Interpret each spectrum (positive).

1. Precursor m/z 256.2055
> 33 % at m/z 256.2057 [precursor].
8–33 % at m/z 140.0679,212.1431 [C15H18N+],226.1588 [C16H20N+],254.1900.
≤ 8 % at m/z 57.0702 [C4H9+],69.0701,71.0857,81.0701,83.0857,84.9597,89.0596,95.0855 [C7H11+],97.1010,104.0494 [C7H6N+],109.1012,132.0806 [C9H10N+],133.0856,146.0962 [C10H12N+],154.9419,158.9276,172.1118 [C12H14N+],172.9517,176.9382,184.1125 [C13H14N+],194.9479,198.1278 [C14H16N+],204.9332,213.1506 [C15H19N+•],214.1582 [C15H20N+],222.9438,227.1663 [C16H21N+•],228.9785,232.9285,234.1064,250.9392.
Annotation: Tentative composition C18H26N+. Elutes at 428 s.

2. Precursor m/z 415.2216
> 33 % at m/z 415.2219 [precursor].
8–33 % at m/z 176.9923 [C3H7NaO5P+].
≤ 8 % at m/z 80.9479,81.0700,86.0965,90.9769,95.0856,97.0649 [C6H9O+],177.9958,184.0732.
Annotation: [M+Na]+ of C19H37O6P; a weak lead is CPA(16:0/0:0), CCCCCCCCCCCCCCCC(=O)OCC1COP(=O)(O)O1 or something close to it. Elutes at 428 s.
Structure candidates for C19H37O6P [M+Na]+, most likely first: CPA(16:0/0:0), CCCCCCCCCCCCCCCC(=O)OCC1COP(=O)(O)O1 0.67; something else 0.33

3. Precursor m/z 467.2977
> 33 % at m/z 467.2976 [precursor].
8–33 % at m/z 89.0598,133.0860.
≤ 8 % at m/z 71.0857 [C5H11+],84.0443,85.1015 [C6H13+],105.1384,136.0755,140.0681,194.9347,244.2767,262.9223,294.3157,329.9787,451.3633.
Annotation: Tentative composition C24H44NaO7+. Elutes at 428 s.

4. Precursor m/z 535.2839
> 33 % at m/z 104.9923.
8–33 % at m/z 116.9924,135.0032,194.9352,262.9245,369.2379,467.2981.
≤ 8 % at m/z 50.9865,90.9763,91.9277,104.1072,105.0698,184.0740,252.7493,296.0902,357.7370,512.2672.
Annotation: Fragments with one fitting formula: 105.0698 C8H9+, 104.1072 C5H14NO+. No confident formula. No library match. Elutes at 429 s.

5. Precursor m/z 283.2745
> 33 % at m/z 240.2685 [C16H34N+].
8–33 % at m/z 55.0547 [C4H7+],57.0703 [C4H9+],69.0701 [C5H9+],71.0858 [C5H11+],83.0857 [C6H11+],97.1012 [C7H13+],241.2717,242.1358,242.2843.
≤ 8 % at m/z 67.0545,81.0701 [C6H9+],85.1013 [C6H13+],89.0595,95.0856 [C7H11+],98.9754,109.1013 [C8H13+],116.9861,121.1012,135.1169,158.9969,177.0070.
Annotation: Ion C17H35N2O+, likely [M+H]+ of C17H34N2O; structure open. Elutes at 430 s.
Structure candidates for C17H34N2O [M+H]+, most likely first: [(Z)-hexadec-7-enyl]urea, CCCCCCCCC=CCCCCCCNC(N)=O 0.44; something else 0.56

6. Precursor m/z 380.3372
> 33 % at m/z 89.0597,133.0857.
8–33 % at m/z 57.0704 [C4H9+],71.0857 [C5H11+],85.1010 [C6H13+],195.1225 [C8H19O5+],264.2684 [C18H34N+],331.2634,363.3122.
≤ 8 % at m/z 73.0647,90.9768,97.1007,99.1170,107.0700,107.0861,113.1328,151.0965 [C6H15O4+],158.9636,177.1124,236.0569,257.2463.
Annotation: [M+NH4]+ of C20H42O5; a weak lead is 3,6,9,12-Tetraoxatetracosan-1-ol, CCCCCCCCCCCCOCCOCCOCCOCCO or something close to it. Class: Organooxygen compounds. Elutes at 430 s.
Structure candidates for C20H42O5 [M+NH4]+, most likely first: 3,6,9,12-Tetraoxatetracosan-1-ol, CCCCCCCCCCCCOCCOCCOCCOCCO 0.65; 2-[2-[2-[2-(5-methylundecoxy)ethoxy]ethoxy]ethoxy]ethanol, CCCCCCC(C)CCCCOCCOCCOCCOCCO 0.05; something else 0.30

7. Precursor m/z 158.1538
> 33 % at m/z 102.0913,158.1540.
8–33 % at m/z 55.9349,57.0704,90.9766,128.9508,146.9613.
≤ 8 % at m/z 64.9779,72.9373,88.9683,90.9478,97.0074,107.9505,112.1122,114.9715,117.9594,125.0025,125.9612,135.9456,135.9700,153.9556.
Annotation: Ion C9H20NO+, likely [M+H]+ of C9H19NO; structure open. Elutes at 430 s.

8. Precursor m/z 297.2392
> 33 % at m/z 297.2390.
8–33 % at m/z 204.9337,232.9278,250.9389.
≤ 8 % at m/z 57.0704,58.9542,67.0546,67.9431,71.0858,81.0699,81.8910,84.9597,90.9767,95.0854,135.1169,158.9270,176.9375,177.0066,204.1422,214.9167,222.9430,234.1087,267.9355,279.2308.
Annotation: Likely inorganic or metal-containing ion. Elutes at 430 s.
